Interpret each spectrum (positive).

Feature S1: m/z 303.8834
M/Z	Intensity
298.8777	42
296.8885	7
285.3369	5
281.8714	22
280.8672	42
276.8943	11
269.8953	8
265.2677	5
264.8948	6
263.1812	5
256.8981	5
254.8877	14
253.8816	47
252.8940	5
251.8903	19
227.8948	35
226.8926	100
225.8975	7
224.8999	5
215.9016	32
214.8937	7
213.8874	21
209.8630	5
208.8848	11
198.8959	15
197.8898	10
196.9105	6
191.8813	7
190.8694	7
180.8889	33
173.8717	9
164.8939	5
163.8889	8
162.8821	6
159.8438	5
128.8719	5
Reads as inorganic or metal-containing ion. Eluted at 10.5 min.

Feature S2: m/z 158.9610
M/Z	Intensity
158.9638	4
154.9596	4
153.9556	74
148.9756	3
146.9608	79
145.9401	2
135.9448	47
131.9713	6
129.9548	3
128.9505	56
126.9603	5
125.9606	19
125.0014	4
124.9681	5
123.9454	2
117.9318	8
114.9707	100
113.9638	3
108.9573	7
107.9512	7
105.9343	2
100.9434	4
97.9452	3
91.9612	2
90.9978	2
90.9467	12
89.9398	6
Reads as inorganic or metal-containing ion. Eluted at 10.3 min.

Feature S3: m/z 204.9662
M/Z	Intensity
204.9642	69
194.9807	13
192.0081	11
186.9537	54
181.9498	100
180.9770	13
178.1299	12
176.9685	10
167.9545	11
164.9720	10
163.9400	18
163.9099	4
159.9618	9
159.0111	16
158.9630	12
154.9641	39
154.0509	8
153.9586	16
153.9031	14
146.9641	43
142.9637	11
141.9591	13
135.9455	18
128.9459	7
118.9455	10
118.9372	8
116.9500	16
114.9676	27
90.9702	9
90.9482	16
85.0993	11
Reads as inorganic or metal-containing ion. Eluted at 10.3 min.

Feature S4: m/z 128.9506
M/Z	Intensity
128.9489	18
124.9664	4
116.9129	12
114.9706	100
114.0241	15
Composition C2H3Cl2O2+; not identified further. This scan alone may not settle the call. Some main peaks are unassigned, so the spectrum may be mixed. Eluted at 10.4 min.

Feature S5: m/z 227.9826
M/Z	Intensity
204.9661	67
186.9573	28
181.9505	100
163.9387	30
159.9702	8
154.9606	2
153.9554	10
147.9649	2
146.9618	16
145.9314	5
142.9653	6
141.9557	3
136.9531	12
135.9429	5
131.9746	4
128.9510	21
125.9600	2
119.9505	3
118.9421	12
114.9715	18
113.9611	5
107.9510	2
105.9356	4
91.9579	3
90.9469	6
Reads as inorganic or metal-containing ion. Eluted at 10.4 min.

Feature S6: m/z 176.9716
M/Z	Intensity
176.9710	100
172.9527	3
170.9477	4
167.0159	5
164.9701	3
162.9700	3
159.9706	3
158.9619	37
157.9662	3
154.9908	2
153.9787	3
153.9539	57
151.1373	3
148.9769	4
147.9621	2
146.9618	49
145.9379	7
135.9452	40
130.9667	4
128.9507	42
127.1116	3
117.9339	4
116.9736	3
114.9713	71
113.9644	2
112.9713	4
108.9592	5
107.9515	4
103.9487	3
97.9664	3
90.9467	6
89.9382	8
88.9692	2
Reads as inorganic or metal-containing ion. Eluted at 10.4 min.

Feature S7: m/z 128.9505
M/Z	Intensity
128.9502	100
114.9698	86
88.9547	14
Composition C2H3Cl2O2+; not identified further. This scan alone may not settle the call. Eluted at 10.4 min.

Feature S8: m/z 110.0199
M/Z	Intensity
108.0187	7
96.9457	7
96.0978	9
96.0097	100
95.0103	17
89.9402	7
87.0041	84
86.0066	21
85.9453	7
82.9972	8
Reads as magnesium adduct ion (MgC2H4N3O+). This scan alone may not settle the call. Eluted at 10.5 min.

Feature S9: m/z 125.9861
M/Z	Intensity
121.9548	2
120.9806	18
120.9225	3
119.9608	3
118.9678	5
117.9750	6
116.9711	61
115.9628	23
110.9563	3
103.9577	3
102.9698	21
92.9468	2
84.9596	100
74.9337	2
Reads as inorganic or metal-containing ion. Eluted at 10.2 min.

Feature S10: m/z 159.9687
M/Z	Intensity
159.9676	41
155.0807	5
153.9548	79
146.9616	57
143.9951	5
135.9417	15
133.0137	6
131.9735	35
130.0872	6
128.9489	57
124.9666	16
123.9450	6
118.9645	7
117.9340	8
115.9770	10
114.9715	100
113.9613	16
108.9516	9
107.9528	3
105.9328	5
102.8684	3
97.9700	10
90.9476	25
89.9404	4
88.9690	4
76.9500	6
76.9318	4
Reads as inorganic or metal-containing ion. Eluted at 10.3 min.

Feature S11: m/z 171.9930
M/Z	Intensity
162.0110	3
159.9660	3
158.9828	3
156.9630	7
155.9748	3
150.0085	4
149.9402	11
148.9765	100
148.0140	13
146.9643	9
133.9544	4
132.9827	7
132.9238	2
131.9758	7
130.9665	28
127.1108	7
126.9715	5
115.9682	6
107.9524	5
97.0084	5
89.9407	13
Reads as inorganic or metal-containing ion. Eluted at 10.5 min.

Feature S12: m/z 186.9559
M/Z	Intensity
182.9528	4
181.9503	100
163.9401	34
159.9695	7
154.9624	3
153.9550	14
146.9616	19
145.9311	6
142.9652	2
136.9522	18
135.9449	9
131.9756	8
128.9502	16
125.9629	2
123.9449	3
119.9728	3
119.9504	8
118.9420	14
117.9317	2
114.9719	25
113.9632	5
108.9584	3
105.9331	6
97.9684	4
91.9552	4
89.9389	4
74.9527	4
Reads as inorganic or metal-containing ion. Eluted at 10.3 min.

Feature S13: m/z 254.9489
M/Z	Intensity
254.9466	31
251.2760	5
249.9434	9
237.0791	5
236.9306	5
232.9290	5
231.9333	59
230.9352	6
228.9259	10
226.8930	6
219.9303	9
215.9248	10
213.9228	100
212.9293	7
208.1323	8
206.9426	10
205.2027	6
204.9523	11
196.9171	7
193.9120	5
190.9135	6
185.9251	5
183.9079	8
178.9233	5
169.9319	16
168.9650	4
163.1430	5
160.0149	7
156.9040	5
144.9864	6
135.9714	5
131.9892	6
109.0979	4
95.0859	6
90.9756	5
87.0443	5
Best ion formula, uncertain: C7H6Cl3N2O2+. Eluted at 10.5 min.
Fragment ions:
  135.9714 = C4H4Cl2N+
  169.9319 = C4H3Cl3N+
  213.9228 = C5H3Cl3NO2+
  254.9466 = C7H6Cl3N2O2+ (precursor)

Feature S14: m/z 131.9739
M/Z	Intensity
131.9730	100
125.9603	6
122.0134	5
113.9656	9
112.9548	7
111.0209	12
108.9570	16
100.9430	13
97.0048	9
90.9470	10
Reads as inorganic or metal-containing ion. Eluted at 10.5 min.

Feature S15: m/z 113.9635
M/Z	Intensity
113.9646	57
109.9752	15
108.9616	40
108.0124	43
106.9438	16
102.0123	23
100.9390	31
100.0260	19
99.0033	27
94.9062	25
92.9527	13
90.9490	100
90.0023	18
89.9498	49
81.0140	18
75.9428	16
Reads as inorganic or metal-containing ion. Eluted at 10.3 min.

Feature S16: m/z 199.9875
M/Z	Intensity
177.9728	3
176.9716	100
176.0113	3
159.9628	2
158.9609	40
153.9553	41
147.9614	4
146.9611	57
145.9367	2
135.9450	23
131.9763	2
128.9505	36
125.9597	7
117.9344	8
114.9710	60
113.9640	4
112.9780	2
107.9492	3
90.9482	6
Reads as inorganic or metal-containing ion. Eluted at 10.4 min.

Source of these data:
Organism or sample type: Homo sapiens
Instrument: maXis
Material: feces (swab extract)
Extract: 90% ethanol
Dataset: AMG 500 09202016
